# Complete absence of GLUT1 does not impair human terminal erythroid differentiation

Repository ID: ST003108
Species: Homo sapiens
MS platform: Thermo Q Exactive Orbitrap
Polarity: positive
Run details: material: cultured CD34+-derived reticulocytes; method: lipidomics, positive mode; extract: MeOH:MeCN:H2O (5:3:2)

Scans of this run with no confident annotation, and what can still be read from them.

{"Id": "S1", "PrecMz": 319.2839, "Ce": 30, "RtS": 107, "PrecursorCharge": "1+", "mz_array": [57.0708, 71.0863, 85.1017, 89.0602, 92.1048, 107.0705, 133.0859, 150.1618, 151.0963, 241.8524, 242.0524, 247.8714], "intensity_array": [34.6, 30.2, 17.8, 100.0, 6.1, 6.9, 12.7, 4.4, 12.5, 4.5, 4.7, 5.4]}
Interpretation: Ion C18H39O4+, likely [M+H]+ of C18H38O4; structure open. Likely class: Organooxygen compounds.
Candidates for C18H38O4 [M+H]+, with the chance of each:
Triethylene Glycol Monododecyl Ether, CCCCCCCCCCCCOCCOCCOCCO, p=0.30
none of these, p=0.70
Peaks:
57.0708: C4H9+
71.0863: C5H11+
85.1017: C6H13+
107.0705: C4H11O3+
151.0963: C6H15O4+ (C12H24 lost)

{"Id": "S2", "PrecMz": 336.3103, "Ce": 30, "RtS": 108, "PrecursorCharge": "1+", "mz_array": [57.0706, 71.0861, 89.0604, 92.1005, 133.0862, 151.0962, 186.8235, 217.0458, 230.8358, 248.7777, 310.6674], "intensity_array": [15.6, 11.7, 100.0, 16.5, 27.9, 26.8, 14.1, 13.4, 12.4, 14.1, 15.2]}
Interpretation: [M+NH4]+ of C18H38O4; probably Triethylene Glycol Monododecyl Ether, CCCCCCCCCCCCOCCOCCOCCO or a near isomer.
Candidates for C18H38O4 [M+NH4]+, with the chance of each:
Triethylene Glycol Monododecyl Ether, CCCCCCCCCCCCOCCOCCOCCO, p=0.36
2-[2-[2-(10-methylundecoxy)ethoxy]ethoxy]ethanol, CC(C)CCCCCCCCCOCCOCCOCCO, p=0.03
none of these, p=0.61
Peaks:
57.0706: C4H9+
71.0861: C5H11+
151.0962: C6H15O4+ (C12H27N lost)

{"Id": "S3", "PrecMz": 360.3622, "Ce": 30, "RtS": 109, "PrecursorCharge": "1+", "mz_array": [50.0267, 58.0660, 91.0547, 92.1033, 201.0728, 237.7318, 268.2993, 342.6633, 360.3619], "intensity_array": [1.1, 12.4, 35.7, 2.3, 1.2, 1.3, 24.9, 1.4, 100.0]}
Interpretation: By mass alone: 91.0547 C7H7+, 58.0660 C3H8N+. Formula: undetermined. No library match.

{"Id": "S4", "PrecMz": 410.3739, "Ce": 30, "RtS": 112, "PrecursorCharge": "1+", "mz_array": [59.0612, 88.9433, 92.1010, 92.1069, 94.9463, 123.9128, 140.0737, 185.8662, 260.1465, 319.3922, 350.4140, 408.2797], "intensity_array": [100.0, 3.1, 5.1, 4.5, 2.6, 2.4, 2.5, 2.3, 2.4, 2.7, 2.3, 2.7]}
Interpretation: By mass alone: 59.0612 C2H7N2+. Candidate ion formulas, none certain: C24H48N3O2+, score 0.11. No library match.

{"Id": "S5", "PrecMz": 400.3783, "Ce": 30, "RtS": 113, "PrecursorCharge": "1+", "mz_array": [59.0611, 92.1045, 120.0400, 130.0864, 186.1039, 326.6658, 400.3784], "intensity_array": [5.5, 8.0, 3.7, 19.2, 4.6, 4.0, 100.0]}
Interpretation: Best ion formula, uncertain: C24H50NO3+.

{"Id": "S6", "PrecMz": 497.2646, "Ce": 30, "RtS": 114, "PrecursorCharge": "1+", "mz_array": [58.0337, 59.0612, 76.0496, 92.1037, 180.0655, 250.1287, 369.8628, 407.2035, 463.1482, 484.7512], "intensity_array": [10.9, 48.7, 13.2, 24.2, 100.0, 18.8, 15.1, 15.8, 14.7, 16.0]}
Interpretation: By mass alone: 59.0612 C2H7N2+. Candidate ion formulas, none certain: C28H37N2O6+, score 0.23. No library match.

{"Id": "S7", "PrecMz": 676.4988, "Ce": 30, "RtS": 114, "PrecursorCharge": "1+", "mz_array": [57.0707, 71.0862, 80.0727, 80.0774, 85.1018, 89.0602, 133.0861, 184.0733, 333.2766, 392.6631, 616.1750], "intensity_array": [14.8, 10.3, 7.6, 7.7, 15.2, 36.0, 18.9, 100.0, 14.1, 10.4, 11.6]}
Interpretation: By mass alone: 89.0602 C4H9O2+, 85.1018 C6H13+, 71.0862 C5H11+, 57.0707 C4H9+. Formula: undetermined. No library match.

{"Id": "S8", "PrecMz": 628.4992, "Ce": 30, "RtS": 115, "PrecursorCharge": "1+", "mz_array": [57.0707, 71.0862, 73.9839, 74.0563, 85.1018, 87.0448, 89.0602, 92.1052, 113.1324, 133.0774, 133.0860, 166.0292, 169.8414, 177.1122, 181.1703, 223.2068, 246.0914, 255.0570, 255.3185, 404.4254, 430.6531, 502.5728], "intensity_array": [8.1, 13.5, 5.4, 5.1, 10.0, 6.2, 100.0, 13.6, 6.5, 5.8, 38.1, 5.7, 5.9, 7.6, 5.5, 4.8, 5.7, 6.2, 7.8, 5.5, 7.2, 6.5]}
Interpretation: Tentatively CCCCCCCCCCCCCCOCCOCCOCCOCCOCCOCCOCCOCCOCCO or a related isomer (C32H66O10, [M+NH4]+). Likely class: Organooxygen compounds.
Candidates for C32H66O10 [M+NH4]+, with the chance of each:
CCCCCCCCCCCCCCOCCOCCOCCOCCOCCOCCOCCOCCOCCO, p=0.57
none of these, p=0.43
Peaks:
57.0707: C4H9+
71.0862: C5H11+
85.1018: C6H13+
87.0448: C4H7O2+
89.0602: C4H9O2+
113.1324: C8H17+
133.0860: C6H13O3+
177.1122: C8H17O4+
223.2068: C15H27O+

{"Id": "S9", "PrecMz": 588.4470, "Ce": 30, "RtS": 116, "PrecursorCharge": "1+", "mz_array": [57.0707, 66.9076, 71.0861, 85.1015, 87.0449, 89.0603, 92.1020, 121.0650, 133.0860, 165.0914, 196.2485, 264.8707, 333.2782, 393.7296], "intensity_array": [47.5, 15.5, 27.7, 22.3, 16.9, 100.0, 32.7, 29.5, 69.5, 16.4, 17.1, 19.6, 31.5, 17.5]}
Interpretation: Tentatively CCCCCCCCCCCCc1ccc(OCCOCCOCCOCCOCCOCCOCCO)cc1 or a related isomer (C32H58O8, [M+NH4]+).
Candidates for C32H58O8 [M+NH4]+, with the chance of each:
CCCCCCCCCCCCc1ccc(OCCOCCOCCOCCOCCOCCOCCO)cc1, p=0.09
CCCCCCCCCCC(C)c1ccc(OCCOCCOCCOCCOCCOCCOCCO)cc1 (in silico), p=0.03
none of these, p=0.88
Peaks:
57.0707: C4H9+
71.0861: C5H11+
85.1015: C6H13+
87.0449: C4H7O2+
121.0650: C8H9O+
165.0914: C10H13O2+

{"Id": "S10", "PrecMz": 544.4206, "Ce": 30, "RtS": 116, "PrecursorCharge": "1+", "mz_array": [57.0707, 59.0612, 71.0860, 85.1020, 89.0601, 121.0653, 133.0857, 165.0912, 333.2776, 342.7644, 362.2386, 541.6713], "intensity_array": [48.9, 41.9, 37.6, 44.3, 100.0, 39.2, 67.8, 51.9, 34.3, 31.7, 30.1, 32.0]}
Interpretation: Best ion formula, uncertain: C30H58NO7+.
Peaks:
57.0707: C4H9+
71.0860: C5H11+
85.1020: C6H13+
121.0653: C8H9O+
165.0912: C10H13O2+

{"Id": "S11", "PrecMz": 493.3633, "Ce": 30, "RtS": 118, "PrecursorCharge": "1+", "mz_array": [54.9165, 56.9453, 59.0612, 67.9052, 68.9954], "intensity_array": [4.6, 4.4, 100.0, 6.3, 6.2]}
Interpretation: By mass alone: 59.0612 C2H7N2+. Candidate ion formulas, none certain: C28H49N2O5+, score 0.19. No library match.

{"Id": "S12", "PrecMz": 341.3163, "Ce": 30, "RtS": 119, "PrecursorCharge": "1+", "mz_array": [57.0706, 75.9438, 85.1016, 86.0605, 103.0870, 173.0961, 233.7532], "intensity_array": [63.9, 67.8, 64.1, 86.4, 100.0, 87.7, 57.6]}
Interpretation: Best ion formula, uncertain: C20H41N2O2+.
Peaks:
57.0706: C4H9+
85.1016: C6H13+
86.0605: C4H8NO+
103.0870: C4H11N2O+

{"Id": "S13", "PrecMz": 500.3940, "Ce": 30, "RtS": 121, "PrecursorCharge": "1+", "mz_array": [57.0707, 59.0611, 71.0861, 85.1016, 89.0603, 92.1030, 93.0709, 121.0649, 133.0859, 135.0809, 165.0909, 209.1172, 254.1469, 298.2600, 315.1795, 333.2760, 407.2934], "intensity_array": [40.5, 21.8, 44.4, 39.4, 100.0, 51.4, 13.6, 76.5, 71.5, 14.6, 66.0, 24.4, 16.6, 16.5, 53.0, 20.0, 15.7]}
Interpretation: Tentatively CCCCCCCCCCCCc1ccc(OCCOCCOCCOCCOCCO)cc1 or a related isomer (C28H50O6, [M+NH4]+).
Candidates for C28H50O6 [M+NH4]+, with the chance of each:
CCCCCCCCCCCCc1ccc(OCCOCCOCCOCCOCCO)cc1, p=0.17
CCCCCCCCCC(C)(C)c1ccc(OCCOCCOCCOCCOCCO)cc1 (in silico), p=0.05
none of these, p=0.78
Peaks:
57.0707: C4H9+
71.0861: C5H11+
85.1016: C6H13+
93.0709: C7H9+
121.0649: C8H9O+
135.0809: C9H11O+
165.0909: C10H13O2+
209.1172: C12H17O3+

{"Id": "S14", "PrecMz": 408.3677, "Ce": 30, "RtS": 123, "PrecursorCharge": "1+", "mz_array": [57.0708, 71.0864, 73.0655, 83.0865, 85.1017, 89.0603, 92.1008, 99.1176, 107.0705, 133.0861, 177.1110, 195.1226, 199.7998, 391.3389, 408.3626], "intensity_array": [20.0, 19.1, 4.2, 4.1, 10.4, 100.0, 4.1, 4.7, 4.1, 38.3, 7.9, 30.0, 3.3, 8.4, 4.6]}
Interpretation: Tentatively 2-[2-[2-(2-tetradecoxyethoxy)ethoxy]ethoxy]ethanol, CCCCCCCCCCCCCCOCCOCCOCCOCCO or a related isomer (C22H46O5, [M+NH4]+).
Candidates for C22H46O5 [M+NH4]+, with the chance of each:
2-[2-[2-(2-tetradecoxyethoxy)ethoxy]ethoxy]ethanol, CCCCCCCCCCCCCCOCCOCCOCCOCCO, p=0.40
none of these, p=0.60
Peaks:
57.0708: C4H9+
71.0864: C5H11+
73.0655: C4H9O+
83.0865: C6H11+
85.1017: C6H13+
99.1176: C7H15+
107.0705: C4H11O3+
195.1226: C8H19O5+

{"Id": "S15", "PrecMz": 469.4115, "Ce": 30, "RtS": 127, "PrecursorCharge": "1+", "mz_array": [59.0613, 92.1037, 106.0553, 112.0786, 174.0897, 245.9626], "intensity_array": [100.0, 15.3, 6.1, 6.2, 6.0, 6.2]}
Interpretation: By mass alone: 59.0613 C2H7N2+. Candidate ion formulas, none certain: C26H53N4O3+, score 0.25. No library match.

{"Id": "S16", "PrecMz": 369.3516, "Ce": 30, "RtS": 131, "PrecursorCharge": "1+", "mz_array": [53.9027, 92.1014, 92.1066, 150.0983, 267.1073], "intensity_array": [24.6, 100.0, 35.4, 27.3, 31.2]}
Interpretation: Best ion formula, uncertain: C27H45+. May be an in-source fragment. Some main peaks are unassigned, so the spectrum may be mixed.

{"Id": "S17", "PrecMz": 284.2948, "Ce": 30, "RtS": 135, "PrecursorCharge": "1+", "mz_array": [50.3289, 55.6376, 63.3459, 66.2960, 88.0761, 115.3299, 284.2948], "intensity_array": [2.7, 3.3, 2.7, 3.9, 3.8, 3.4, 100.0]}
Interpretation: The ion is C18H38NO+. A better scan would help confirm this.

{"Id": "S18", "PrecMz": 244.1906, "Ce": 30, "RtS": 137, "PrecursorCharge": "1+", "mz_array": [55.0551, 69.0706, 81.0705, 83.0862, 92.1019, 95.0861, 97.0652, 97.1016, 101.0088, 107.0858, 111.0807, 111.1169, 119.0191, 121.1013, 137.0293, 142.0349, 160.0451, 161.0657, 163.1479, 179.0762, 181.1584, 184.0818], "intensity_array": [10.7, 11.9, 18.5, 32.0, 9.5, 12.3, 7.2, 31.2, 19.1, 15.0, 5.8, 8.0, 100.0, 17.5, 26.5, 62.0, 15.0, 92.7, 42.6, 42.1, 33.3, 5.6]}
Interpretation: Best ion formula, uncertain: C13H26NO3+. This spectrum alone may not be enough to confirm it. Some main peaks are unassigned, so the spectrum may be mixed.

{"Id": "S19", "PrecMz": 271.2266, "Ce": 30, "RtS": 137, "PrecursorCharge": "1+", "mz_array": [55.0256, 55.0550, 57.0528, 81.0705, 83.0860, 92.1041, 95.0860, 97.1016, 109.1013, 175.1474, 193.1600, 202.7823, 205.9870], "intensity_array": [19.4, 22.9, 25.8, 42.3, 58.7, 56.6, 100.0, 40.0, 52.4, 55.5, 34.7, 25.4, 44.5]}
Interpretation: Best ion formula, uncertain: C16H31O3+.
Candidates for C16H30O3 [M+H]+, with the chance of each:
Malyngolide, CCCCCCCCCC1(CO)CCC(C)C(=O)O1, p=0.13
none of these, p=0.87
Peaks:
55.0550: C4H7+
81.0705: C6H9+ (C10H22O3 lost)
83.0860: C6H11+ (C10H20O3 lost)
95.0860: C7H11+ (C9H20O3 lost)
97.1016: C7H13+ (C9H18O3 lost)
109.1013: C8H13+ (C8H18O3 lost)
193.1600: C13H21O+ (C3H10O2 lost)

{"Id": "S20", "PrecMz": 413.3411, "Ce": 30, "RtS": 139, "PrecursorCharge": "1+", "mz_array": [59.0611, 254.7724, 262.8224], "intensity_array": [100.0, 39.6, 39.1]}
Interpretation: Best ion formula, uncertain: C28H45O2+. Some main peaks are unassigned, so the spectrum may be mixed.

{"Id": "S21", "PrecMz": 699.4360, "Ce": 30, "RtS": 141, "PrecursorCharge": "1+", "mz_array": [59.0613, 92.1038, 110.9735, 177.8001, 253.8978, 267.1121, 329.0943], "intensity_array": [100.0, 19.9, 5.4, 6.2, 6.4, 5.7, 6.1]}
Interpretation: Best ion formula, uncertain: C43H59N2O6+. This ion alone may not settle the call.
Peaks:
59.0613: C2H7N2+
329.0943: C20H13N2O3+

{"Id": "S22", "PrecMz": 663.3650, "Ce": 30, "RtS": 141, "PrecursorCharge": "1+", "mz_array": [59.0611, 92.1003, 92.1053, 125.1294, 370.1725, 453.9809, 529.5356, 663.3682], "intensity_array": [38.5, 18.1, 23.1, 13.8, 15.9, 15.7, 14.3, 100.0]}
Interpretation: Best ion formula, uncertain: C41H52NaO6+. This ion alone may not settle the call. Some main peaks are unassigned, so the spectrum may be mixed.
